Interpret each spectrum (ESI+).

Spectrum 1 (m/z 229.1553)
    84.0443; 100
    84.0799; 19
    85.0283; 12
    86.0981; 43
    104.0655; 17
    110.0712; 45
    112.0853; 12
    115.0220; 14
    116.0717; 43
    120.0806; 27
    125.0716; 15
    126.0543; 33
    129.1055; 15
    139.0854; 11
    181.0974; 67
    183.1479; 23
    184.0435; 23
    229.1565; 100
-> By mass alone: 125.0716 C6H9N2O+, 85.0283 C4H5O2+, 84.0799 C5H10N+, 84.0443 C4H6NO+. Retention 1.3 min.

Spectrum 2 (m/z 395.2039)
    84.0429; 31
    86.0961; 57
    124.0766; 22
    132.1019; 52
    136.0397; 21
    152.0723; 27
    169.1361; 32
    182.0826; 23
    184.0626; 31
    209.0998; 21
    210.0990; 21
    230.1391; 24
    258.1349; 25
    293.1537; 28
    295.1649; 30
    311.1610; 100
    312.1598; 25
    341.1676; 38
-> By mass alone: 124.0766 C7H10NO+, 86.0961 C5H12N+. Retention 1.3 min.

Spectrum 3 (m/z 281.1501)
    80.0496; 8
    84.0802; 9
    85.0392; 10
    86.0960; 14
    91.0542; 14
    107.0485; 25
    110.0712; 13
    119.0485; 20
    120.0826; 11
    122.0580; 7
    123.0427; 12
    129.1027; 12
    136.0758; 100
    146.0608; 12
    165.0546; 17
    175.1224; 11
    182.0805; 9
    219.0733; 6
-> Tentative composition C14H21N2O4+. Retention 1.3 min.
Peak assignments: 80.0496: C5H6N+ | 84.0802: C5H10N+ | 85.0392: C3H5N2O+ | 86.0960: C5H12N+ | 91.0542: C7H7+ | 107.0485: C7H7O+ | 119.0485: C8H7O+ | 129.1027: C6H13N2O+ | 136.0758: C8H10NO+ | 146.0608: C9H8NO+ | 165.0546: C9H9O3+ | 175.1224: C11H15N2+ | 182.0805: C9H12NO3+ loss of C5H9NO
Possible structures for C14H20N2O4 [M+H]+ (probability): Val-Tyr, CC(C)C(N)C(=O)NC(Cc1ccc(O)cc1)C(=O)O: 0.05 | CCCC(N)C(=O)NC(Cc1ccc(O)cc1)C(=O)O: 0.05 | 2-(butylcarbamoylamino)-3-(4-hydroxyphenyl)propanoic acid, CCCCNC(=O)NC(Cc1ccc(O)cc1)C(=O)O: 0.04 | CC(C)(N)CC(=O)NC(Cc1ccc(O)cc1)C(=O)O: 0.03 | not listed: 0.83

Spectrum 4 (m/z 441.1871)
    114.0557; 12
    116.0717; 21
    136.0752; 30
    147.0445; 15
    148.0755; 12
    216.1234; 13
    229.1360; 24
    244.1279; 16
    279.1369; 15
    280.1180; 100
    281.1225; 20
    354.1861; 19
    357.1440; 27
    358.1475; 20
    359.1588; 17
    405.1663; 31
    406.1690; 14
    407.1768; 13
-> Ion C20H29N2O9+, likely [M+H]+ of C20H28N2O9; structure open. Likely class: Carboxylic acids and derivatives. Retention 1.3 min.
Peak assignments: 114.0557: C5H8NO2+ | 136.0752: C8H10NO+ | 147.0445: C9H7O2+ | 148.0755: C9H10NO+ | 216.1234: C10H18NO4+ | 279.1369: C19H19O2+ | 280.1180: C14H18NO5+ | 357.1440: C19H21N2O5+ loss of CH8O4 | 358.1475: C16H24NO8+ loss of C4H5NO | 359.1588: C19H23N2O5+ loss of CH6O4 | 405.1663: C20H25N2O7+ loss of 2 H2O
Possible structures for C20H28N2O9 [M+H]+ (probability): O=C(CNC(Cc1ccc(O)cc1)C(=O)N1CCCC1C(=O)O)C(O)C(O)C(O)CO (in silico): 0.07 | O=C(O)C1CCCN1C(=O)C(Cc1ccc(O)cc1)NCC1(O)OC(CO)C(O)C1O (in silico): 0.06 | not listed: 0.87

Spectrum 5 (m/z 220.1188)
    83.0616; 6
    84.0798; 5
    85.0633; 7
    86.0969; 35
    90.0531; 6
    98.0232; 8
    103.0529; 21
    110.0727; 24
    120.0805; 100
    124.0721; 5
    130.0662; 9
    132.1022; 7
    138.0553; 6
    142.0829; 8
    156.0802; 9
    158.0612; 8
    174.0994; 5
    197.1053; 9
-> Likely pantothenic acid, CC(C)(CO)C(O)C(=O)NCCC(=O)O (C9H17NO5, [M+H]+). This scan alone may not settle the call. Retention 1.3 min.
Peak assignments: 84.0798: C5H10N+ | 86.0969: C5H12N+ | 98.0232: C4H4NO2+ | 120.0805: C8H10N+ | 132.1022: C6H14NO2+ loss of C3H4O3 | 138.0553: C7H8NO2+ loss of C2H10O3
Possible structures for C9H17NO5 [M+H]+ (probability): pantothenic acid, CC(C)(CO)C(O)C(=O)NCCC(=O)O: 0.72 | not listed: 0.28

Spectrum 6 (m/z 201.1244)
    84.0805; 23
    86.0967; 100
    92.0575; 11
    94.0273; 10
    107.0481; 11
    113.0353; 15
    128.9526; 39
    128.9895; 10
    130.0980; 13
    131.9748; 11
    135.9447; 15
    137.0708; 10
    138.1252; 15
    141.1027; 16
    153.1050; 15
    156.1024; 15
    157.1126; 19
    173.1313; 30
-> Composition C9H17N2O3+; not identified further. This scan alone may not settle the call. Retention 1.4 min.
Peak assignments: 84.0805: C5H10N+ | 86.0967: C5H12N+ | 107.0481: C7H7O+ loss of C2H10N2O2 | 113.0353: C4H5N2O2+ loss of C5H12O | 137.0708: C7H9N2O+ loss of C2H8O2 | 141.1027: C7H13N2O+ loss of C2H4O2 | 156.1024: C8H14NO2+ loss of CH3NO

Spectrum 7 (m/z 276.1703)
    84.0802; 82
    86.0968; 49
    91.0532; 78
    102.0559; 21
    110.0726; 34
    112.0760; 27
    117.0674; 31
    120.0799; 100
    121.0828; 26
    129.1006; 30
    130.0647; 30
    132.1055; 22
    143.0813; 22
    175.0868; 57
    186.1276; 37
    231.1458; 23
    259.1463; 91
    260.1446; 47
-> Composition C15H22N3O2+; not identified further. This scan alone may not settle the call. Retention 1.4 min.

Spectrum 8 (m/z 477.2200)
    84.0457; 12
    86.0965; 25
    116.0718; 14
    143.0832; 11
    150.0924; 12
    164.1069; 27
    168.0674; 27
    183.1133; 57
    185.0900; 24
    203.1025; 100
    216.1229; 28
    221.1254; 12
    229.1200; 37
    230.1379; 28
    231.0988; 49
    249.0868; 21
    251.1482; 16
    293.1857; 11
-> Ion C19H33N4O10+, likely [M+H]+ of C19H32N4O10; structure open. This scan alone may not settle the call. Retention 1.4 min.
Peak assignments: 86.0965: C5H12N+ | 164.1069: C10H14NO+ | 168.0674: C11H8N2+• | 183.1133: C9H15N2O2+ | 203.1025: C8H15N2O4+ | 216.1229: C10H18NO4+ | 229.1200: C13H15N3O+• | 230.1379: C11H20NO4+ | 231.0988: C9H15N2O5+ | 249.0868: C12H13N2O4+ | 251.1482: C11H23O6+ | 293.1857: C16H25N2O3+

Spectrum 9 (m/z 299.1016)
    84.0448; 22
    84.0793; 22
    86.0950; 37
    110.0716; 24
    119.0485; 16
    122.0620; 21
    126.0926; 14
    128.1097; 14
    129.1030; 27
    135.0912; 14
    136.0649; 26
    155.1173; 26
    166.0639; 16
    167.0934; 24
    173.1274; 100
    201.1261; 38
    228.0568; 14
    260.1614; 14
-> By mass alone: 135.0912 C8H11N2+, 129.1030 C6H13N2O+, 84.0448 C4H6NO+. Retention 1.4 min.

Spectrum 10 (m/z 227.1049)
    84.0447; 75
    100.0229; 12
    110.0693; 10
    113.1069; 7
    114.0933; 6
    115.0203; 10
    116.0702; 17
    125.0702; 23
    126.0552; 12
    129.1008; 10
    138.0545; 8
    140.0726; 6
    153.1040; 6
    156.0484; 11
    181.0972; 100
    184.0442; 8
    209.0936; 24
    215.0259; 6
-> Mass differences fit H2O to 209.0936. By mass alone: 113.1069 C6H13N2+, 84.0447 C4H6NO+. Retention 1.4 min.

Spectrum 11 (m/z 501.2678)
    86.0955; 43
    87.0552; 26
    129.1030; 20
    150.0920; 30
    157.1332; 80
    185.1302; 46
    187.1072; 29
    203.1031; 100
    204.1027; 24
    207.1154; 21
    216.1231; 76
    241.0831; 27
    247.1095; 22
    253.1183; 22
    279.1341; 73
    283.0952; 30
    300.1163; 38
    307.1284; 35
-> Ion C21H37N6O8+, likely [M+H]+ of C21H36N6O8; structure open. Retention 1.4 min.
Peak assignments: 86.0955: C5H12N+ | 87.0552: C3H7N2O+ | 129.1030: C6H13N2O+ | 150.0920: C9H12NO+ | 157.1332: C8H17N2O+ | 187.1072: C8H15N2O3+ | 204.1027: C12H14NO2+ | 247.1095: C16H13N3+• | 279.1341: C14H19N2O4+ | 300.1163: C7H18N5O8+ | 307.1284: C15H19N2O5+

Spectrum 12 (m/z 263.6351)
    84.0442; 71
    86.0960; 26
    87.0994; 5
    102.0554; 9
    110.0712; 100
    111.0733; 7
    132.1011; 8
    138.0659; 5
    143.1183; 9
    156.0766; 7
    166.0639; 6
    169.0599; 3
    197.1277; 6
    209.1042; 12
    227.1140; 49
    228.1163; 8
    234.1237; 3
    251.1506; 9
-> No annotation. Retention 1.4 min.

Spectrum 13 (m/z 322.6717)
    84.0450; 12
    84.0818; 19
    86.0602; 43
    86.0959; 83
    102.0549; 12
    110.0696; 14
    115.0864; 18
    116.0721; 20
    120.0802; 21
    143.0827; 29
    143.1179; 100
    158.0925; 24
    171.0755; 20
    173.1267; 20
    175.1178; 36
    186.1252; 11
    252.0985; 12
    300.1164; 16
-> By mass alone: 120.0802 C8H10N+, 115.0864 C5H11N2O+, 102.0549 C4H8NO2+, 86.0959 C5H12N+, 86.0602 C4H8NO+, 84.0450 C4H6NO+. Retention 1.4 min.

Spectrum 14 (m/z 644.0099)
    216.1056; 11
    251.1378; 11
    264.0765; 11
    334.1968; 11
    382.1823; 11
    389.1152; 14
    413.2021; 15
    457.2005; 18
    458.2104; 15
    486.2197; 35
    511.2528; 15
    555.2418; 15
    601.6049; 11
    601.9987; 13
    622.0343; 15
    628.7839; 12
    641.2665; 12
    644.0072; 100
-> Mass differences fit C2H2O to 601.9987. Retention 1.4 min.

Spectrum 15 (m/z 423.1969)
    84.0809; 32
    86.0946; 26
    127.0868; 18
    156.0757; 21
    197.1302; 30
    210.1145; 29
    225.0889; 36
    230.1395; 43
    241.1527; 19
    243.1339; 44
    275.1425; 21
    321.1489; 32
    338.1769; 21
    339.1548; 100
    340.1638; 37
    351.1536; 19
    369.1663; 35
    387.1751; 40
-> Ion C17H31N2O10+, likely [M+H]+ of C17H30N2O10; structure open. This scan alone may not settle the call. Retention 1.4 min.
Peak assignments: 84.0809: C5H10N+ | 127.0868: C6H11N2O+ | 210.1145: C14H14N2+• | 230.1395: C11H20NO4+ | 243.1339: C11H19N2O4+ | 339.1548: C16H23N2O6+ loss of CH8O4 | 340.1638: C16H24N2O6+• | 351.1536: C17H23N2O6+ loss of H8O4 | 369.1663: C17H25N2O7+ loss of 3 H2O | 387.1751: C17H27N2O8+ loss of 2 H2O

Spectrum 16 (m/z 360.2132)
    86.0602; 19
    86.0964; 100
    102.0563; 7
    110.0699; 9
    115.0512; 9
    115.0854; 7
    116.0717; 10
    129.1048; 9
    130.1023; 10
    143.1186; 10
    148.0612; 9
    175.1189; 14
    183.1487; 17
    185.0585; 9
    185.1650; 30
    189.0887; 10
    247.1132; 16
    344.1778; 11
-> Tentative composition C16H30N3O6+. Retention 1.5 min.
Peak assignments: 86.0602: C4H8NO+ | 86.0964: C5H12N+ | 143.1186: C7H15N2O+ | 148.0612: C5H10NO4+ | 183.1487: C10H19N2O+ | 185.1650: C10H21N2O+
Possible structures for C16H29N3O6 [M+H]+ (probability): Ile-Val-Glu, CCC(C)C(N)C(=O)NC(C(=O)NC(CCC(=O)O)C(=O)O)C(C)C: 0.07 | Val-Ile-Glu, CCC(C)C(NC(=O)C(N)C(C)C)C(=O)NC(CCC(=O)O)C(=O)O: 0.07 | Leu-Val-Glu, CC(C)CC(N)C(=O)NC(C(=O)NC(CCC(=O)O)C(=O)O)C(C)C: 0.06 | Val-Leu-Glu, CC(C)CC(NC(=O)C(N)C(C)C)C(=O)NC(CCC(=O)O)C(=O)O: 0.05 | not listed: 0.75

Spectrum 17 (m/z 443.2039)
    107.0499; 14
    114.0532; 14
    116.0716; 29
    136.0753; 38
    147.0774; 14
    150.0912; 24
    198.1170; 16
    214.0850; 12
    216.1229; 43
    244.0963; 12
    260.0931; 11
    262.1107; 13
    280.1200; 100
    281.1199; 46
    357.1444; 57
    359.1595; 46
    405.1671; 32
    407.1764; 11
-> Ion C20H31N2O9+, likely [M+H]+ of C20H30N2O9; structure open. Retention 1.5 min.
Peak assignments: 107.0499: C7H7O+ | 136.0753: C8H10NO+ | 150.0912: C9H12NO+ | 214.0850: C13H12NO2+ | 216.1229: C10H18NO4+ | 262.1107: C17H14N2O+• | 280.1200: C17H16N2O2+• | 357.1444: C19H21N2O5+ loss of CH10O4 | 359.1595: C19H23N2O5+ loss of CH8O4
Possible structures for C20H30N2O9 [M+H]+ (probability): CC(C)C(NC(=O)C(Cc1ccc(O)cc1)NCC(=O)C(O)C(O)C(O)CO)C(=O)O (in silico): 0.06 | CC(C)C(NC(=O)C(Cc1ccc(O)cc1)NCC1(O)OC(CO)C(O)C1O)C(=O)O (in silico): 0.05 | not listed: 0.89

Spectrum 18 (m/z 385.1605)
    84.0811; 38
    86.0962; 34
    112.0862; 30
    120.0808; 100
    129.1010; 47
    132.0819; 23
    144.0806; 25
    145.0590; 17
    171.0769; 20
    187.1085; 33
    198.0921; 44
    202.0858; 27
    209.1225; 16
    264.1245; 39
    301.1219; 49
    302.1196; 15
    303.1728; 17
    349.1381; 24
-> Tentative composition C17H25N2O8+. This scan alone may not settle the call. Retention 1.5 min.
Peak assignments: 84.0811: C5H10N+ | 86.0962: C5H12N+ | 120.0808: C8H10N+ | 144.0806: C10H10N+ | 171.0769: C7H11N2O3+ | 187.1085: C8H15N2O3+ | 198.0921: C13H12NO+ | 202.0858: C12H12NO2+ | 264.1245: C14H18NO4+ | 349.1381: C17H21N2O6+ loss of 2 H2O

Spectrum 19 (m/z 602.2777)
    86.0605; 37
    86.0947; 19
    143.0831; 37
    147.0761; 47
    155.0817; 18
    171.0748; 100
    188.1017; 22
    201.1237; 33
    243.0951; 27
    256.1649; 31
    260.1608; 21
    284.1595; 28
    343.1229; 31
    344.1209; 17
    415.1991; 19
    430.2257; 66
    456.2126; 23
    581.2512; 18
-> Ion C24H40N7O11+, likely [M+H]+ of C24H39N7O11; structure open. This scan alone may not settle the call. Retention 1.5 min.
Peak assignments: 86.0605: C4H8NO+ | 147.0761: C5H11N2O3+ | 155.0817: C7H11N2O2+ | 171.0748: C5H9N5O2+• | 201.1237: C9H17N2O3+ | 256.1649: C12H22N3O3+ | 284.1595: C13H22N3O4+ | 344.1209: C12H18N5O7+

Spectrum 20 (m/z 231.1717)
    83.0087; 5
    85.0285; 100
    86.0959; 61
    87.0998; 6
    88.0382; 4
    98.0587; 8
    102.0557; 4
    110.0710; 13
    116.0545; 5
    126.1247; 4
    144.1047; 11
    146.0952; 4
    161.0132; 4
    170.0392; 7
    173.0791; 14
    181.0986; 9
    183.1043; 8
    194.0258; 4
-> Tentatively ValylIsoleucine, CCC(C)C(NC(=O)C(N)C(C)C)C(=O)O or a related isomer (C11H22N2O3, [M+H]+). This scan alone may not settle the call. Retention 1.5 min.
Peak assignments: 85.0285: C4H5O2+ | 86.0959: C5H12N+ | 102.0557: C4H8NO2+

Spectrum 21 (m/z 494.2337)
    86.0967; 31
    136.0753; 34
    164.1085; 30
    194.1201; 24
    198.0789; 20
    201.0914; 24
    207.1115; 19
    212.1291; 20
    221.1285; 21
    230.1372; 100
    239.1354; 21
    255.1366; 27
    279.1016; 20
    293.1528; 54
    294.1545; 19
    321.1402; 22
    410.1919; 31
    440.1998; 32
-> Tentative composition C20H36N3O11+. This scan alone may not settle the call. Retention 1.5 min.
Peak assignments: 86.0967: C5H12N+ | 136.0753: C8H10NO+ | 198.0789: C12H10N2O+• | 201.0914: C13H13O2+ | 212.1291: C11H18NO3+ | 221.1285: C12H17N2O2+ | 410.1919: C19H28N3O7+ loss of CH8O4

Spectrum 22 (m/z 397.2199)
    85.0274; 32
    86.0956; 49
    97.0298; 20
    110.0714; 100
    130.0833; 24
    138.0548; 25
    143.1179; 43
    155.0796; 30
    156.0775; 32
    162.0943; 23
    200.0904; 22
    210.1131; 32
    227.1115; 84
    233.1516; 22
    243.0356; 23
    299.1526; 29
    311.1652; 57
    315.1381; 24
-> Tentative composition C17H29N6O5+. This scan alone may not settle the call. Retention 1.5 min.
Peak assignments: 86.0956: C5H12N+ | 110.0714: C5H8N3+ | 138.0548: C7H8NO2+ | 143.1179: C7H15N2O+ | 155.0796: C5H9N5O+• | 156.0775: C6H10N3O2+ | 200.0904: C7H12N4O3+• | 210.1131: C11H16NO3+ | 233.1516: C11H17N6+

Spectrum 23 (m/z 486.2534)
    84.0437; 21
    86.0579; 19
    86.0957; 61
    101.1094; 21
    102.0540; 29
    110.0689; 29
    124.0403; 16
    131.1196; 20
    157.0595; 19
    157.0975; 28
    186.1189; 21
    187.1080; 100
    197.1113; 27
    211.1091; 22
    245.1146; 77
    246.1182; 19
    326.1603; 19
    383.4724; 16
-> Tentative composition C21H36N5O8+. This scan alone may not settle the call. Retention 1.5 min.
Peak assignments: 84.0437: C4H6NO+ | 86.0957: C5H12N+ | 102.0540: C4H8NO2+ | 157.0975: C7H13N2O2+ | 187.1080: C8H15N2O3+ | 211.1091: C13H13N3+• | 245.1146: C10H17N2O5+ | 326.1603: C16H24NO6+

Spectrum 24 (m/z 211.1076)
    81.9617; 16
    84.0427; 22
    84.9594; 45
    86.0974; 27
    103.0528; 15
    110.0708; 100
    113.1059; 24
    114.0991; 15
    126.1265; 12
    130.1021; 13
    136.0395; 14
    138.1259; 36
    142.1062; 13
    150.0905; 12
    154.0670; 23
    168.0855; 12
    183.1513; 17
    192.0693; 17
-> Tentative composition C10H15N2O3+. Much of the strong signal is not assigned to this ion. Retention 1.6 min.

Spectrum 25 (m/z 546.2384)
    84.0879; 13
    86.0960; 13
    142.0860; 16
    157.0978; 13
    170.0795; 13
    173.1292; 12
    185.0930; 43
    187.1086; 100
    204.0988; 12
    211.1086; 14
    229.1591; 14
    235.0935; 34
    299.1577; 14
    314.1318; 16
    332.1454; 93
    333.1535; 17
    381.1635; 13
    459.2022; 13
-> Tentative composition C22H36N5O11+. This scan alone may not settle the call. Retention 1.6 min.
Peak assignments: 86.0960: C5H12N+ | 142.0860: C7H12NO2+ | 157.0978: C7H13N2O2+ | 170.0795: C6H10N4O2+• | 173.1292: C8H17N2O2+ | 185.0930: C8H13N2O3+ | 187.1086: C8H15N2O3+ | 211.1086: C10H15N2O3+ | 229.1591: C16H21O+ | 235.0935: C8H15N2O6+ | 332.1454: C13H22N3O7+ | 333.1535: C15H25O8+

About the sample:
Acquired on: maXis
Method: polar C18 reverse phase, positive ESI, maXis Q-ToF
Extract: methanol
Run type: medium control
Time: 72 h anaerobic incubation
Title: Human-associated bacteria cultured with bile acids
